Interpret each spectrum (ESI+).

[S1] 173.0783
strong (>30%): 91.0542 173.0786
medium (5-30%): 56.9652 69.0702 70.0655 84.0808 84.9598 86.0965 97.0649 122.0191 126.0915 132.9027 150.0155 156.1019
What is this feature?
Fragments with one fitting formula: 70.0655 C4H8N+. Eluted at 82 s.

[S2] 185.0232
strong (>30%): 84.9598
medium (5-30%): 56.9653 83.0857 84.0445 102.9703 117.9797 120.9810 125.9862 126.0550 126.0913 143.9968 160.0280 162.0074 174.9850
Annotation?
Probably not a sample metabolite as such: calcium adduct ion, CaC5H9N2O3+. Estimated probability 0.68. Eluted at 85 s.

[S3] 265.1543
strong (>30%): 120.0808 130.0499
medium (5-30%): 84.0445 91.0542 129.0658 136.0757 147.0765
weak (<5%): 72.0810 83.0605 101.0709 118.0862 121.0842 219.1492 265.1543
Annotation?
[M+H]+ of C14H20N2O3; a weak lead is Phenylalanylvaline, CC(C)C(NC(=O)C(N)Cc1ccccc1)C(=O)O or something close to it. Estimated probability 0.62. Eluted at 85 s.
Assigned peaks: 84.0445: C4H6NO+ (C10H15NO2 lost) | 91.0542: C7H7+ (C7H14N2O3 lost) | 120.0808: C8H10N+ (C6H11NO3 lost) | 129.0658: C5H9N2O2+ (C9H12O lost) | 130.0499: C5H8NO3+ (C9H13N lost) | 136.0757: C8H10NO+ (C6H11NO2 lost) | 147.0765: C5H11N2O3+ (C9H10 lost) | 265.1543: C14H21N2O3+ (precursor)
Possible structures for C14H20N2O3 [M+H]+ (probability): 0.62 Phenylalanylvaline, CC(C)C(NC(=O)C(N)Cc1ccccc1)C(=O)O | 0.38 something else

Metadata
Sample origin: Homo sapiens
MS platform: Q Exactive
Study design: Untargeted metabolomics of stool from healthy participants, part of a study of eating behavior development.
Material: stool
Extract: ethanol-water (9:1)
Clinical group: healthy
Method: C18 RP-UHPLC, Q Exactive, positive mode
Project: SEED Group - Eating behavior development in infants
Keywords: Metabolomics
MassIVE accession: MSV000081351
